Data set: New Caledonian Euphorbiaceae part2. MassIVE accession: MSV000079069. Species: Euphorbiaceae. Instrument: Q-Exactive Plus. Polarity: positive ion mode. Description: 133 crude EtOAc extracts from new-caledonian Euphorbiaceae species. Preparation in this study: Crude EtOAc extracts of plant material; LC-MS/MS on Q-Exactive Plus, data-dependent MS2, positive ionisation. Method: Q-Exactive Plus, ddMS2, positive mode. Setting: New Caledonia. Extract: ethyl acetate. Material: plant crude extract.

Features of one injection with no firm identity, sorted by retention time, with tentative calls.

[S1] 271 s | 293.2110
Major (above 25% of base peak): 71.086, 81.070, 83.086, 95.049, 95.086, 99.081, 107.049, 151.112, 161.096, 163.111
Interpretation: By mass alone: 161.096 C11H13O+, 151.112 C10H15O+, 107.049 C7H7O+, 99.081 C6H11O+, 95.086 C7H11+, 95.049 C6H7O+, 83.086 C6H11+, 81.070 C6H9+, 71.086 C5H11+.

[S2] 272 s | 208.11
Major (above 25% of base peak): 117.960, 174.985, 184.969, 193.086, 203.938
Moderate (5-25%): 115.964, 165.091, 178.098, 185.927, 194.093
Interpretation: Not annotated.

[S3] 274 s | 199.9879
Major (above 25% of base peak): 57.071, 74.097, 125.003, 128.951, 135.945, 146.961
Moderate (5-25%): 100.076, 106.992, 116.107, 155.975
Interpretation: Likely iron adduct ion: FeC5H8N2O3+.

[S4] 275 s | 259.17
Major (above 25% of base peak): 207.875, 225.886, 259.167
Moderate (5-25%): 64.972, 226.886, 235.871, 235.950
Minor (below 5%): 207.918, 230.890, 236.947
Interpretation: Not annotated.

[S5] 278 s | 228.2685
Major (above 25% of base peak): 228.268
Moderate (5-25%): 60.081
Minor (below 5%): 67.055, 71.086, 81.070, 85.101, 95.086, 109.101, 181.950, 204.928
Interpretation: By mass alone: 85.101 C6H13+, 71.086 C5H11+.

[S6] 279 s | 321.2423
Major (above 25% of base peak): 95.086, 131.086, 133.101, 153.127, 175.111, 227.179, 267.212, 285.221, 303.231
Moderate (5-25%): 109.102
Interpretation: By mass alone: 153.127 C10H17O+, 131.086 C10H11+, 109.102 C8H13+, 95.086 C7H11+.

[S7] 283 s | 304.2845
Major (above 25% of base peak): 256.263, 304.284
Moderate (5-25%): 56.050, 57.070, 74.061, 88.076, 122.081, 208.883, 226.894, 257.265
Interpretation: By mass alone: 122.081 C4H12NO3+, 88.076 C4H10NO+, 74.061 C3H8NO+, 57.070 C4H9+, 56.050 C3H6N+.

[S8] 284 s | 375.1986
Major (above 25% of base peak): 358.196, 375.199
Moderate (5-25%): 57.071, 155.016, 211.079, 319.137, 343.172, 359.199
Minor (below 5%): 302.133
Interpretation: Unknown.

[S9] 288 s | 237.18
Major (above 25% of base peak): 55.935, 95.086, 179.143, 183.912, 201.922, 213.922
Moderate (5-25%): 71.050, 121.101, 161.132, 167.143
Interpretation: No confident match or formula.

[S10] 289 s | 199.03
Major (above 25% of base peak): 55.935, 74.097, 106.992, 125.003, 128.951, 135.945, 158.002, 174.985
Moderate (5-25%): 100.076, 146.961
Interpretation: Unknown.

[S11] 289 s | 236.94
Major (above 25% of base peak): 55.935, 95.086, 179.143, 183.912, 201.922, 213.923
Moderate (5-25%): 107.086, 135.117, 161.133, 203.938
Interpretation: Likely iron adduct ion: FeC9H6O2Cl+.

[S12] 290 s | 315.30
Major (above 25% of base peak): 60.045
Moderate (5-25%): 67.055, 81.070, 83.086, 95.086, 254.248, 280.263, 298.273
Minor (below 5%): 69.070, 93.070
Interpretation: By mass alone: 95.086 C7H11+, 83.086 C6H11+, 81.070 C6H9+.

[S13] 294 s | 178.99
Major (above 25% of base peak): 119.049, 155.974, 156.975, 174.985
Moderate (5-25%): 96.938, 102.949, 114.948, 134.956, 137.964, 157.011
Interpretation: Likely inorganic or metal-containing ion.

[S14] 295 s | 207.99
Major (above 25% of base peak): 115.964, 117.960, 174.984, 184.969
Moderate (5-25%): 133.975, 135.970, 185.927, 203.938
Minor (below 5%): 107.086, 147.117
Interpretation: Likely inorganic or metal-containing ion.

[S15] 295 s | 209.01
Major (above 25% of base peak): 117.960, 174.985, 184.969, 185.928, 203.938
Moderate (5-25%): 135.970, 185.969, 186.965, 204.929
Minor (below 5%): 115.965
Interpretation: Likely inorganic or metal-containing ion.

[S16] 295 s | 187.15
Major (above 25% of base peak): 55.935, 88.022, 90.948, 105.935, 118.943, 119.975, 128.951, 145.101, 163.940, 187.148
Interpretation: By mass alone: 145.101 C11H13+.

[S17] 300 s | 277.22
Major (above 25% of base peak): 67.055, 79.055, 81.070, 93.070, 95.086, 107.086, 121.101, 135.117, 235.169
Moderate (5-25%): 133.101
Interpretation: By mass alone: 67.055 C5H7+.

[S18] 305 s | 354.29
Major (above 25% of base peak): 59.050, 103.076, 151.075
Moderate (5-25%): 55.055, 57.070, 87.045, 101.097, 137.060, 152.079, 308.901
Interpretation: By mass alone: 103.076 C5H11O2+, 101.097 C6H13O+, 87.045 C4H7O2+, 57.070 C4H9+.

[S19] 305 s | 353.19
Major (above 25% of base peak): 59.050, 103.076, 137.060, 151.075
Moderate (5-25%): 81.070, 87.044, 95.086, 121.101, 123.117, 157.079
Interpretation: By mass alone: 123.117 C9H15+, 121.101 C9H13+, 103.076 C5H11O2+, 95.086 C7H11+, 87.044 C4H7O2+, 81.070 C6H9+.

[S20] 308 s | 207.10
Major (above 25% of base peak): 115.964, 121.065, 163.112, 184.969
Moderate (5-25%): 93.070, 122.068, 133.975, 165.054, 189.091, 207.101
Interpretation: By mass alone: 163.112 C11H15O+, 121.065 C8H9O+, 93.070 C7H9+.

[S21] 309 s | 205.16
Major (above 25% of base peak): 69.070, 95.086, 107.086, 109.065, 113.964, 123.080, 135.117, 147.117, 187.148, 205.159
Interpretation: By mass alone: 147.117 C11H15+, 135.117 C10H15+, 123.080 C8H11O+, 109.065 C7H9O+, 107.086 C8H11+, 95.086 C7H11+, 69.070 C5H9+.

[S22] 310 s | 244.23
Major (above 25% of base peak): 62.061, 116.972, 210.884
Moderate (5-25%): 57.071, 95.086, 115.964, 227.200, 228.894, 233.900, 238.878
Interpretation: Unknown.

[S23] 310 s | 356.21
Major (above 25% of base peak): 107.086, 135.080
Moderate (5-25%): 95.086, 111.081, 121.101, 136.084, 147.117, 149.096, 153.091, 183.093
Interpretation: By mass alone: 149.096 C10H13O+, 147.117 C11H15+, 135.080 C9H11O+, 121.101 C9H13+, 111.081 C7H11O+, 107.086 C8H11+, 95.086 C7H11+.

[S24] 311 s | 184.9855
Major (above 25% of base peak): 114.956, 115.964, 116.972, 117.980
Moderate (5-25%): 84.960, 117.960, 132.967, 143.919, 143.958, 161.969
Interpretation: Likely inorganic or metal-containing ion.

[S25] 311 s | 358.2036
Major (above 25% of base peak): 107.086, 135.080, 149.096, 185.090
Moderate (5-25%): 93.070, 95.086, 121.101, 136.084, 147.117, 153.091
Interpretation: By mass alone: 149.096 C10H13O+, 147.117 C11H15+, 135.080 C9H11O+, 121.101 C9H13+, 107.086 C8H11+, 95.086 C7H11+, 93.070 C7H9+.

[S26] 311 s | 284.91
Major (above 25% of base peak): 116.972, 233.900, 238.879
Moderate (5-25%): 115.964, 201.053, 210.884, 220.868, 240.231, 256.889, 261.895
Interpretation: Likely inorganic or metal-containing ion.

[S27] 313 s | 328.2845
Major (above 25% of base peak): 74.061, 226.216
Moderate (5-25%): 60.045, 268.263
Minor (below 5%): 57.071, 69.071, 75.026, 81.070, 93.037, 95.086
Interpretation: By mass alone: 74.061 C3H8NO+.

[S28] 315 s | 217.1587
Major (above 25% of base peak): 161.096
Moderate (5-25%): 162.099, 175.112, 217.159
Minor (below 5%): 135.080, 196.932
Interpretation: By mass alone: 161.096 C11H13O+.

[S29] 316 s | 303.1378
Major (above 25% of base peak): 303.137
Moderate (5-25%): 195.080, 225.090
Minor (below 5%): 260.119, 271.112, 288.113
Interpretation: No annotation.

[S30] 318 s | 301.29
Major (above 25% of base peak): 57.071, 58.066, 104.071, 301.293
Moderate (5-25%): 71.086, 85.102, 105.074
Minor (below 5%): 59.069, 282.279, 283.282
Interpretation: By mass alone: 85.102 C6H13+, 71.086 C5H11+.

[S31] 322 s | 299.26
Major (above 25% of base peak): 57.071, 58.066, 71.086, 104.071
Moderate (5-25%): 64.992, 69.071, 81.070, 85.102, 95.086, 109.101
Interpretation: By mass alone: 109.101 C8H13+, 95.086 C7H11+, 85.102 C6H13+, 81.070 C6H9+, 71.086 C5H11+.

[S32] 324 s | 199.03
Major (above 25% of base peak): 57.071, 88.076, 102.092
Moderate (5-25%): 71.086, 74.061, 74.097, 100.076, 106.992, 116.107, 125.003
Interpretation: Unknown.

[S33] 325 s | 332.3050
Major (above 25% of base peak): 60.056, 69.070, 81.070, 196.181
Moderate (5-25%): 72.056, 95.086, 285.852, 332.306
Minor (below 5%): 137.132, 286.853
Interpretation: By mass alone: 95.086 C7H11+, 81.070 C6H9+, 72.056 C2H6N3+, 69.070 C5H9+.

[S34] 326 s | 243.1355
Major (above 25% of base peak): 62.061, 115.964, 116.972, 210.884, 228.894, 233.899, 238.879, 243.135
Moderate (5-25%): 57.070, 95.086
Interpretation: By mass alone: 57.070 C4H9+.
